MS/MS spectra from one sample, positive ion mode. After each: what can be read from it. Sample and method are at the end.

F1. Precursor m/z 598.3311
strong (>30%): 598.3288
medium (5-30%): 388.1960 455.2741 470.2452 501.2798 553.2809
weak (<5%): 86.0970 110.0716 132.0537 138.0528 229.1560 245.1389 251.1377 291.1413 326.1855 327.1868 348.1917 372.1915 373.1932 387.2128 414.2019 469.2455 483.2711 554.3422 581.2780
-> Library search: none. No confident formula. By mass alone: 110.0716 C5H8N3+, 86.0970 C5H12N+. Commonly read as 86.0970 (leucine or isoleucine immonium), though other structures fit. RT 2.4 min.

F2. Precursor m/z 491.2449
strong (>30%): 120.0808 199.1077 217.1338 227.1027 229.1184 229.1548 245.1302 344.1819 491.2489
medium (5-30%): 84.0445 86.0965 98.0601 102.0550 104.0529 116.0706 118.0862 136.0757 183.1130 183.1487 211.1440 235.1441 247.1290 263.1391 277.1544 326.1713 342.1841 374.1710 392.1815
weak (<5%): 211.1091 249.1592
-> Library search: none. No confident formula. By mass alone: 136.0757 C8H10NO+, 120.0808 C8H10N+, 118.0862 C5H12NO2+, 116.0706 C5H10NO2+, 102.0550 C4H8NO2+, 98.0601 C5H8NO+, 86.0965 C5H12N+, 84.0445 C4H6NO+. Commonly read as 136.0757 (tyrosine immonium), 120.0808 (phenylalanine immonium), 86.0965 (leucine or isoleucine immonium), though other structures fit. RT 2.4 min.

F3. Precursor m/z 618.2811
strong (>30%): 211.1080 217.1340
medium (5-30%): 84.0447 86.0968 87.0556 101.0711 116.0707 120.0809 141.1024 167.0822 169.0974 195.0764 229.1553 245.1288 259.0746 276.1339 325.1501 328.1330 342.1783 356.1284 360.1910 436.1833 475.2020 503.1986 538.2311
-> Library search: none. Tentative formulas, best first: C34H40N3O8+, score 0.11. By mass alone: 169.0974 C8H13N2O2+, 141.1024 C7H13N2O+, 120.0809 C8H10N+, 116.0707 C5H10NO2+, 101.0711 C4H9N2O+, 87.0556 C3H7N2O+, 86.0968 C5H12N+, 84.0447 C4H6NO+. RT 2.5 min.

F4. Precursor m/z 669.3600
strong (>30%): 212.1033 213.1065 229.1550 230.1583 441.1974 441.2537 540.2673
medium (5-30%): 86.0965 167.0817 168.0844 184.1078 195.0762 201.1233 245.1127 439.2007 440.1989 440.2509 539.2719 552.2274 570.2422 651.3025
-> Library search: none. No confident formula. By mass alone: 167.0817 C8H11N2O2+, 86.0965 C5H12N+. RT 2.5 min.

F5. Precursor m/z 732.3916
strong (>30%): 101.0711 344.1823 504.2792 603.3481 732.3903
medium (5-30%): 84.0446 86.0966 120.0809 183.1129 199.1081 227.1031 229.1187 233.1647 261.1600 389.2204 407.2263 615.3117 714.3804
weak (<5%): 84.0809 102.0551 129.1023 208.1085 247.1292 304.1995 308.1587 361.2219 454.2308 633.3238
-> Likely formula C33H55N7O10 ([M+Na]+, ion C33H55N7NaO10+). Another ion of the same compound would help confirm this. RT 2.5 min.
Peak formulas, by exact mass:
- 84.0446: C4H6NO+
- 84.0809: C5H10N+
- 86.0966: C5H12N+
- 101.0711: C4H9N2O+
- 102.0551: C4H8NO2+
- 120.0809: C8H10N+
- 129.1023: C6H13N2O+
- 183.1129: C9H15N2O2+
- 199.1081: C9H15N2O3+
- 208.1085: C10H14N3O2+
- 227.1031: C10H15N2O4+
- 229.1187: C10H17N2O4+
- 233.1647: C14H21N2O+
- 247.1292: C10H19N2O5+
- 261.1600: C15H21N2O2+
- 304.1995: C15H27N3NaO2+
- 389.2204: C23H30N2NaO2+
- 603.3481: C28H48N6NaO7+ loss of C5H7NO3
- 714.3804: C33H53N7NaO9+ loss of H2O
- 732.3903: C33H55N7NaO10+ (precursor)

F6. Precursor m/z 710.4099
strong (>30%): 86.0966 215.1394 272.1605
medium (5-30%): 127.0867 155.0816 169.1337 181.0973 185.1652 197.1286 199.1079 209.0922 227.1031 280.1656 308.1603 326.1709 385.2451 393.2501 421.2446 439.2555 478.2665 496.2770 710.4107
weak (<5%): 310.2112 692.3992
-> Tentatively CC(C)CC(NC(=O)C(NC(=O)C1CCCN1C(=O)C(N)CCC(=O)O)C(C)C)C(=O)NCC(=O)N1CCCC1C(=O)NC(C(=O)O)C(C)C or a related isomer (C33H55N7O10, [M+H]+). RT 2.5 min.
Chance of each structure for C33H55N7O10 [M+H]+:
- 0.60 CC(C)CC(NC(=O)C(NC(=O)C1CCCN1C(=O)C(N)CCC(=O)O)C(C)C)C(=O)NCC(=O)N1CCCC1C(=O)NC(C(=O)O)C(C)C
- 0.40 something else
Peak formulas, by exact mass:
- 86.0966: C5H12N+
- 127.0867: C6H11N2O+
- 155.0816: C7H11N2O2+
- 169.1337: C9H17N2O+
- 181.0973: C9H13N2O2+
- 185.1652: C10H21N2O+
- 197.1286: C10H17N2O2+
- 199.1079: C9H15N2O3+
- 209.0922: C10H13N2O3+
- 215.1394: C10H19N2O3+
- 227.1031: C10H15N2O4+
- 272.1605: C12H22N3O4+
- 280.1656: C14H22N3O3+
- 308.1603: C15H22N3O4+
- 326.1709: C15H24N3O5+
- 385.2451: C18H33N4O5+
- 496.2770: C23H38N5O7+
- 692.3992: C33H54N7O9+ loss of H2O
- 710.4107: C33H56N7O10+ (precursor)

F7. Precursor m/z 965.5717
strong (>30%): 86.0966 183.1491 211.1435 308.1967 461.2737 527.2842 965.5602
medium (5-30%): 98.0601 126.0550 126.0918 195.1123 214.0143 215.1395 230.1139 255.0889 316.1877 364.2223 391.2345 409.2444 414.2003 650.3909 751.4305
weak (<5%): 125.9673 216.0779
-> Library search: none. No confident formula. By mass alone: 126.0918 C7H12NO+, 126.0550 C6H8NO2+, 98.0601 C5H8NO+, 86.0966 C5H12N+. Commonly read as 86.0966 (leucine or isoleucine immonium), though other structures fit. RT 2.6 min.

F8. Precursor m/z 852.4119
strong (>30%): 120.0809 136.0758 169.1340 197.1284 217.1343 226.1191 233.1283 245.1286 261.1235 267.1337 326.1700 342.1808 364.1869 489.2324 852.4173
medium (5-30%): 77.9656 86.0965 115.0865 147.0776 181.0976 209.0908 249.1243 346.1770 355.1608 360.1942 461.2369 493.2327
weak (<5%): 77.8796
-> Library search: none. No confident formula. By mass alone: 169.1340 C9H17N2O+, 136.0758 C8H10NO+, 120.0809 C8H10N+, 115.0865 C5H11N2O+, 86.0965 C5H12N+. Commonly read as 136.0758 (tyrosine immonium), 120.0809 (phenylalanine immonium), though other structures fit. RT 2.6 min.

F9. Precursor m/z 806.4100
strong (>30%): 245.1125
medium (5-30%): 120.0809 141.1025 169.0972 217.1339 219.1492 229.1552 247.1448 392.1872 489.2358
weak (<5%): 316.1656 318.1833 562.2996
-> Tentatively CC(NC(=O)C(NC(=O)C(N)Cc1ccccc1)C(C)C)C(=O)N1CCCC1C(=O)NC(Cc1ccccc1)C(=O)N1CCCC1C(=O)NC(CCC(=O)O)C(=O)O or a related isomer (C41H55N7O10, [M+H]+). RT 2.8 min.
Chance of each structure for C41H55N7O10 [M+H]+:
- 0.24 CC(NC(=O)C(NC(=O)C(N)Cc1ccccc1)C(C)C)C(=O)N1CCCC1C(=O)NC(Cc1ccccc1)C(=O)N1CCCC1C(=O)NC(CCC(=O)O)C(=O)O
- 0.76 something else
Peak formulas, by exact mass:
- 120.0809: C8H10N+
- 141.1025: C7H13N2O+
- 169.0972: C8H13N2O2+
- 217.1339: C13H17N2O+
- 219.1492: C13H19N2O+
- 229.1552: C11H21N2O3+
- 245.1125: C10H17N2O5+
- 247.1448: C14H19N2O2+
- 316.1656: C17H22N3O3+
- 489.2358: C24H33N4O7+

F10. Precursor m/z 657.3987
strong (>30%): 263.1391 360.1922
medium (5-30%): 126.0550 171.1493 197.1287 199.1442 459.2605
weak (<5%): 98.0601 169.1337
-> Likely CC(C)C(N)C(=O)NC(C(=O)NC(C(=O)N1CCCC1C(=O)N1CCCC1C(=O)NC(Cc1ccccc1)C(=O)O)C(C)C)C(C)C or a close isomer (C34H52N6O7, [M+H]+). RT 2.9 min.
Chance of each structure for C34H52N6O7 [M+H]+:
- 0.72 CC(C)C(N)C(=O)NC(C(=O)NC(C(=O)N1CCCC1C(=O)N1CCCC1C(=O)NC(Cc1ccccc1)C(=O)O)C(C)C)C(C)C
- 0.28 something else
Peak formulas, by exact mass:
- 98.0601: C5H8NO+
- 126.0550: C6H8NO2+
- 169.1337: C9H17N2O+
- 171.1493: C9H19N2O+
- 197.1287: C10H17N2O2+
- 199.1442: C10H19N2O2+
- 263.1391: C14H19N2O3+
- 360.1922: C19H26N3O4+
- 459.2605: C24H35N4O5+ loss of C10H18N2O2

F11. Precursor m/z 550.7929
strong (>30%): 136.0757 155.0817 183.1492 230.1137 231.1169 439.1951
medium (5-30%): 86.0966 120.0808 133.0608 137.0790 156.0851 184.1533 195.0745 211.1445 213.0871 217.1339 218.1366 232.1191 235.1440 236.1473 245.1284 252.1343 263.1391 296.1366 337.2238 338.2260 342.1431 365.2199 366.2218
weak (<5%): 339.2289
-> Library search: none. No confident formula. By mass alone: 155.0817 C7H11N2O2+, 136.0757 C8H10NO+, 120.0808 C8H10N+, 86.0966 C5H12N+. Commonly read as 136.0757 (tyrosine immonium), though other structures fit. RT 2.9 min.

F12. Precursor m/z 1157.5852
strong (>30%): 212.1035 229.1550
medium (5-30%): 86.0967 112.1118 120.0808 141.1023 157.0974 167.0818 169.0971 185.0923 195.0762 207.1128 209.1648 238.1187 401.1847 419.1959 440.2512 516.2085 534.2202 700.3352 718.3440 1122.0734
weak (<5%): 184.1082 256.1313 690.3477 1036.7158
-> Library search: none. No confident formula. By mass alone: 169.0971 C8H13N2O2+, 167.0818 C8H11N2O2+, 157.0974 C7H13N2O2+, 141.1023 C7H13N2O+, 120.0808 C8H10N+, 112.1118 C7H14N+, 86.0967 C5H12N+. Commonly read as 120.0808 (phenylalanine immonium), though other structures fit. RT 2.9 min.

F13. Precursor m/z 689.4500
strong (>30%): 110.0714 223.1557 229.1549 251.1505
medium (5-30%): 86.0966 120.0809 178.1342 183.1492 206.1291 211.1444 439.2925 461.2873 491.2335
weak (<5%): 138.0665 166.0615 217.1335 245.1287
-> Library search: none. Tentative formulas, best first: C37H61N4O8+, score 0.08. By mass alone: 120.0809 C8H10N+, 110.0714 C5H8N3+, 86.0966 C5H12N+. Commonly read as 110.0714 (histidine immonium), though other structures fit. RT 3.0 min.

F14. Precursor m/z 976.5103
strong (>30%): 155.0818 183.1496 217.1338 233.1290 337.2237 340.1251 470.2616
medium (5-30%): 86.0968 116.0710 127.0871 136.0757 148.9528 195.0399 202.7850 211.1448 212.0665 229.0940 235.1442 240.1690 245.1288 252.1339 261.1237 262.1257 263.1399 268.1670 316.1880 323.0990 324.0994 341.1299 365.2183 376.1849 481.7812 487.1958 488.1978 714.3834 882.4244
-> Tentative composition C49H70N9O12+. RT 3.0 min.
Peak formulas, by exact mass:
- 86.0968: C5H12N+
- 116.0710: C5H10NO2+
- 127.0871: C6H11N2O+
- 136.0757: C8H10NO+
- 155.0818: C7H11N2O2+
- 183.1496: C10H19N2O+
- 195.0399: C8H7N2O4+
- 211.1448: C11H19N2O2+
- 212.0665: C8H10N3O4+
- 217.1338: C13H17N2O+
- 233.1290: C13H17N2O2+
- 235.1442: C13H19N2O2+
- 245.1288: C14H17N2O2+
- 252.1339: C12H18N3O3+
- 261.1237: C14H17N2O3+
- 263.1399: C14H19N2O3+
- 337.2237: C17H29N4O3+
- 376.1849: C15H22N9O3+

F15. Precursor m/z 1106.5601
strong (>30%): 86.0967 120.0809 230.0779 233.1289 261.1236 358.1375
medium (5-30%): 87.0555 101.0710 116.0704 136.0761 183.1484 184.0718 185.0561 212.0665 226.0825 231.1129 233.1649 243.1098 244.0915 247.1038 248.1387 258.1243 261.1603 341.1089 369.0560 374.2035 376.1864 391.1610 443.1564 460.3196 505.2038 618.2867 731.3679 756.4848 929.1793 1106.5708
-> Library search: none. No confident formula. By mass alone: 136.0761 C8H10NO+, 120.0809 C8H10N+, 116.0704 C5H10NO2+, 101.0710 C4H9N2O+, 87.0555 C3H7N2O+, 86.0967 C5H12N+. Commonly read as 136.0761 (tyrosine immonium), 120.0809 (phenylalanine immonium), though other structures fit. RT 3.0 min.

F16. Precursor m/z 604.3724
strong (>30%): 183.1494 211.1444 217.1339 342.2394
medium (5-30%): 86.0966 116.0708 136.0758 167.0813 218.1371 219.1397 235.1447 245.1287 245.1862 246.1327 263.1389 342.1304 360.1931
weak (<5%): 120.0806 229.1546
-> Likely formula C31H49N5O7 ([M+H]+, ion C31H50N5O7+). This scan alone may not settle the call. RT 3.0 min.
Peak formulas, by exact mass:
- 86.0966: C5H12N+
- 116.0708: C5H10NO2+
- 120.0806: C8H10N+
- 136.0758: C8H10NO+
- 167.0813: C8H11N2O2+
- 183.1494: C10H19N2O+
- 211.1444: C11H19N2O2+
- 217.1339: C13H17N2O+
- 229.1546: C11H21N2O3+
- 235.1447: C13H19N2O2+
- 245.1287: C14H17N2O2+
- 245.1862: C12H25N2O3+
- 263.1389: C14H19N2O3+
- 342.1304: C14H20N3O7+
- 342.2394: C17H32N3O4+

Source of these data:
The study covers: Pseudomonas, Bacillus
Instrument: Q Exactive
Medium: LB
Time: 24 hours
Project: Pseud Bac timecourse
Repository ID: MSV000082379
